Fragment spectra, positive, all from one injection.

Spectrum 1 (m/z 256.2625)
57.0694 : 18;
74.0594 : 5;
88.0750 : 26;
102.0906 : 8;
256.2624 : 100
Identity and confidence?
Tentatively Palmitamide, CCCCCCCCCCCCCCCC(N)=O or a related isomer (C16H33NO, [M+H]+). Elutes at 15.1 min.
Candidates for C16H33NO [M+H]+, with the chance of each: Palmitamide, CCCCCCCCCCCCCCCC(N)=O (48%); 4-Dodecylmorpholine, CCCCCCCCCCCCN1CCOCC1 (25%); 4-(9,9-dimethyldecyl)morpholine, CC(C)(C)CCCCCCCCN1CCOCC1 (4%); none of these (23%)
Assigned peaks: 57.0694 C4H9+; 74.0594 C3H8NO+; 88.0750 C4H10NO+; 102.0906 C5H12NO+; 256.2624 C16H34NO+ precursor

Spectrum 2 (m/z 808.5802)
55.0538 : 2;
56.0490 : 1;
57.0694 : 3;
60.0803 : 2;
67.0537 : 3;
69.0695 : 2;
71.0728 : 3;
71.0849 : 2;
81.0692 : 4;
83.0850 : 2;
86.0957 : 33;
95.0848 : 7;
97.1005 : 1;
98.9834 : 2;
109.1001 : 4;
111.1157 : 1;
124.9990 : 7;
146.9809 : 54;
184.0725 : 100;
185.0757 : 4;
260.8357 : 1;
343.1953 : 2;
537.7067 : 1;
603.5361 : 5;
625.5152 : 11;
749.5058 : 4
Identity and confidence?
Tentative composition C44H84NNaO8P+. Elutes at 15.2 min.
Assigned peaks: 81.0692 C6H9+; 86.0957 C5H12N+; 95.0848 C7H11+; 109.1001 C8H13+; 146.9809 C2H5NaO4P+; 625.5152 C41H69O4+

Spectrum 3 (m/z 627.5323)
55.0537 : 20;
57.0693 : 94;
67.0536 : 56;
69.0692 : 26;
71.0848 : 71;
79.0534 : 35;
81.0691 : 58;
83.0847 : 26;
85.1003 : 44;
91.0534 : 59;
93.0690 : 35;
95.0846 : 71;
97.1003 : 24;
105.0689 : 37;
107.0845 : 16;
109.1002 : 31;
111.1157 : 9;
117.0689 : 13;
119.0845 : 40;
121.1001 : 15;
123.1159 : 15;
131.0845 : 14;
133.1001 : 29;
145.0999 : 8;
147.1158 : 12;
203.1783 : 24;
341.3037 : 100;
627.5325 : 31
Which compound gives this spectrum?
Tentative composition C41H71O4+. Elutes at 15.2 min.
Assigned peaks: 55.0537 C4H7+; 57.0693 C4H9+; 67.0536 C5H7+; 69.0692 C5H9+; 71.0848 C5H11+; 79.0534 C6H7+; 81.0691 C6H9+; 83.0847 C6H11+; 85.1003 C6H13+; 91.0534 C7H7+; 93.0690 C7H9+; 95.0846 C7H11+; 97.1003 C7H13+; 105.0689 C8H9+; 107.0845 C8H11+; 109.1002 C8H13+; 111.1157 C8H15+; 117.0689 C9H9+; 119.0845 C9H11+; 121.1001 C9H13+; 123.1159 C9H15+; 131.0845 C10H11+; 133.1001 C10H13+; 145.0999 C11H13+; 147.1158 C11H15+; 203.1783 C15H23+; 627.5325 C41H71O4+ precursor

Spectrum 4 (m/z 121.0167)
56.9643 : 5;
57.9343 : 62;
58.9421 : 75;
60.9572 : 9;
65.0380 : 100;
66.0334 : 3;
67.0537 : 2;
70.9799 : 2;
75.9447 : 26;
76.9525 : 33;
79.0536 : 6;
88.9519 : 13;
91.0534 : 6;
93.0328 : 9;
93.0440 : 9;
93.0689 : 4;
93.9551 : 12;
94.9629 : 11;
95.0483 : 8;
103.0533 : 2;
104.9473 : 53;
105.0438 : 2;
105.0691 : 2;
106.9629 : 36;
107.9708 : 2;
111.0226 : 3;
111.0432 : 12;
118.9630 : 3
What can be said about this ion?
Likely inorganic or metal-containing ion. Elutes at 15.2 min.

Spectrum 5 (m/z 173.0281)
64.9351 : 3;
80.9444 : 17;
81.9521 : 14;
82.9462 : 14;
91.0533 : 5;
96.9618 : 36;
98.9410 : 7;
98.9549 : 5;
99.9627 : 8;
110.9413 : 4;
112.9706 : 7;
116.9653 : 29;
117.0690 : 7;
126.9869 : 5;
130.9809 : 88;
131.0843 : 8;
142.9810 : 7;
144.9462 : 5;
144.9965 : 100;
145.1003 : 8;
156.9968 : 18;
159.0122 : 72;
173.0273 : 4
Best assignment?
Likely inorganic or metal-containing ion. This scan alone may not settle the call. Elutes at 15.2 min.

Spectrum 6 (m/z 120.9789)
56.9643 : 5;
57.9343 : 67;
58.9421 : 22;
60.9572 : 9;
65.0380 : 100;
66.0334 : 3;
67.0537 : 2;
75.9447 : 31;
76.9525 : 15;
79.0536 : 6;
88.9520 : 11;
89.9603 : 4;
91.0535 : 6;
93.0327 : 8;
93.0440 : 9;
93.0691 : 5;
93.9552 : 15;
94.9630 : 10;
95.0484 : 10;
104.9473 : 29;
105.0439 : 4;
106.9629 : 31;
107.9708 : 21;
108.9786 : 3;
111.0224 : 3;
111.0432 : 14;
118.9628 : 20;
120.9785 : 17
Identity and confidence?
Likely inorganic or metal-containing ion. Elutes at 15.2 min.

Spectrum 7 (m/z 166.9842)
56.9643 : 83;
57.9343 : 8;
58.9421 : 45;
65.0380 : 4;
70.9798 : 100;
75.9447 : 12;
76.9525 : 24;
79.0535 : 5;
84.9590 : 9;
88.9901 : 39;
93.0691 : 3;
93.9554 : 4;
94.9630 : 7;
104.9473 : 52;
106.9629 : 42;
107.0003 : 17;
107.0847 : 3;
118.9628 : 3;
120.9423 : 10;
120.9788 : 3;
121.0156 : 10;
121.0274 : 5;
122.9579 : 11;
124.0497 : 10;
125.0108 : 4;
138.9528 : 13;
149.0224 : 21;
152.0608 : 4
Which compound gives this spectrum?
Likely inorganic or metal-containing ion. Elutes at 15.2 min.

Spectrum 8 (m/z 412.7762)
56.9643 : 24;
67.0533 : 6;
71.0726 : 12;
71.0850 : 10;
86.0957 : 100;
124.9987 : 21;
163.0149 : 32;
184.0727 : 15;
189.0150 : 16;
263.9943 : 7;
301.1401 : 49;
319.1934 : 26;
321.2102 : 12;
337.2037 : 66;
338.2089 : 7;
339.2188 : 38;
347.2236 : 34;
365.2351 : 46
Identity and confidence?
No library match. No confident formula. By mass alone: 86.0957 C5H12N+, 71.0850 C5H11+, 67.0533 C5H7+. Elutes at 15.2 min.

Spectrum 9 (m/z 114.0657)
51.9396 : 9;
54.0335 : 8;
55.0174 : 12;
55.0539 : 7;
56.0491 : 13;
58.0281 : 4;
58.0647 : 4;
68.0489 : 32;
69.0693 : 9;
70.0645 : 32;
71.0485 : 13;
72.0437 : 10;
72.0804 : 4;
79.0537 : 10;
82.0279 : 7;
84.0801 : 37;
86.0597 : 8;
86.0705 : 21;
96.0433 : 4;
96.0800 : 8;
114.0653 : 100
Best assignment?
C4H8N3O+; most likely C4H7N3O as [M+H]+. No structure assigned. Elutes at 15.2 min.

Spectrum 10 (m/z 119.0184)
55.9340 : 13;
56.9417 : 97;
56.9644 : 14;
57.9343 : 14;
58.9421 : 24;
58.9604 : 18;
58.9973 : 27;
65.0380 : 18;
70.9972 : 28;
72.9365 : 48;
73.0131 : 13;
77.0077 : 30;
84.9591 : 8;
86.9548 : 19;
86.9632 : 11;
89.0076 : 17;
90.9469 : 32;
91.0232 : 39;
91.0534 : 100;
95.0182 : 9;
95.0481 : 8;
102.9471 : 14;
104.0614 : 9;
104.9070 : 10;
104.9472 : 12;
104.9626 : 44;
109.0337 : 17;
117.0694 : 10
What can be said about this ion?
Likely inorganic or metal-containing ion. This scan alone may not settle the call. Elutes at 15.2 min.

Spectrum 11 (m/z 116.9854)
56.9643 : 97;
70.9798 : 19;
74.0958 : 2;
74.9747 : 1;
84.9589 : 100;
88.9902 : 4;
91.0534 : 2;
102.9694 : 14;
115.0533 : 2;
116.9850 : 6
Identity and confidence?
Likely inorganic or metal-containing ion. Elutes at 15.2 min.

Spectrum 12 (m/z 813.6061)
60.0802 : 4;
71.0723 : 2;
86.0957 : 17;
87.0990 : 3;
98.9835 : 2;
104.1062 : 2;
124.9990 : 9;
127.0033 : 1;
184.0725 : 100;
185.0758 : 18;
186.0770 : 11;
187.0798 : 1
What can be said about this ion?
Tentative composition C43H87N2NaO8P+. This ion alone may not settle the call. Elutes at 15.2 min.
Assigned peaks: 60.0802 C3H10N+; 86.0957 C5H12N+

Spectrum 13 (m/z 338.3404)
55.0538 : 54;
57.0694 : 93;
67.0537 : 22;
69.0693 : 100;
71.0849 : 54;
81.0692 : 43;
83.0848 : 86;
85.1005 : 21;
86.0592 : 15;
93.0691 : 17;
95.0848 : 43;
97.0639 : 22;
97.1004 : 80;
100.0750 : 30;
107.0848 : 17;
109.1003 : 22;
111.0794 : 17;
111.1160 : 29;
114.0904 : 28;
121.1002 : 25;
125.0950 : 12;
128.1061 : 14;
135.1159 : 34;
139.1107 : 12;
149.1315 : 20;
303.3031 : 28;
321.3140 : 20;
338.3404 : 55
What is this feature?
C22H44NO+; most likely C22H43NO as [M+H]+. No structure assigned. Likely class: Fatty Acyls. Elutes at 15.2 min.
Assigned peaks: 55.0538 C4H7+; 57.0694 C4H9+; 67.0537 C5H7+; 69.0693 C5H9+; 71.0849 C5H11+; 81.0692 C6H9+; 83.0848 C6H11+; 85.1005 C6H13+; 86.0592 C4H8NO+; 93.0691 C7H9+; 95.0848 C7H11+; 97.0639 C6H9O+; 97.1004 C7H13+; 100.0750 C5H10NO+; 107.0848 C8H11+; 109.1003 C8H13+; 111.0794 C7H11O+; 111.1160 C8H15+; 114.0904 C6H12NO+; 121.1002 C9H13+; 125.0950 C8H13O+; 128.1061 C7H14NO+; 135.1159 C10H15+; 139.1107 C9H15O+; 149.1315 C11H17+; 303.3031 C22H39+; 338.3404 C22H44NO+ precursor

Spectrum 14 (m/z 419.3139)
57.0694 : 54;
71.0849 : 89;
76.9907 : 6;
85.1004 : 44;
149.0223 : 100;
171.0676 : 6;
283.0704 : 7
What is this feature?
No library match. Formula candidates: C26H43O4+ 0.87. The first would be C26H42O4 as [M+H]+. If C26H43O4+: fragments: 149.0223 C8H5O3+, 85.1004 C6H13+, 71.0849 C5H11+, 57.0694 C4H9+. Elutes at 15.2 min.

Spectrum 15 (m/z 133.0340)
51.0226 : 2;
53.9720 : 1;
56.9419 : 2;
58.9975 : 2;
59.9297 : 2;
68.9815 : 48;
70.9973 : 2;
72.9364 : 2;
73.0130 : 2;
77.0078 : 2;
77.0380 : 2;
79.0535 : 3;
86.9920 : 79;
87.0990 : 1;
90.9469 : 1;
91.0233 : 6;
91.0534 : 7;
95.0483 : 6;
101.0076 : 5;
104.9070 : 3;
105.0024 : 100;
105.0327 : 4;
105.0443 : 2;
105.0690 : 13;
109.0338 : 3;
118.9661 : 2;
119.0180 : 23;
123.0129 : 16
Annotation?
Likely magnesium adduct ion: MgC3H9O4+. Elutes at 15.3 min.

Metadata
Organism: Homo sapiens
Instrument: Orbitrap Fusion Lumos
Study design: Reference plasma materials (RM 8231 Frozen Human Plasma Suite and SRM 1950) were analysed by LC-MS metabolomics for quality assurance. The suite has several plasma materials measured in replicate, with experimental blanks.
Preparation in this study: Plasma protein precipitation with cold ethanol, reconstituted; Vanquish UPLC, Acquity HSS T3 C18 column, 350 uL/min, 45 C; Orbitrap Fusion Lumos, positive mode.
Extract: cold ethanol protein precipitation
Material: plasma (NIST RM 8231 suite)
Group: suite 3 material B
Method: C18 HSS T3, positive mode
Data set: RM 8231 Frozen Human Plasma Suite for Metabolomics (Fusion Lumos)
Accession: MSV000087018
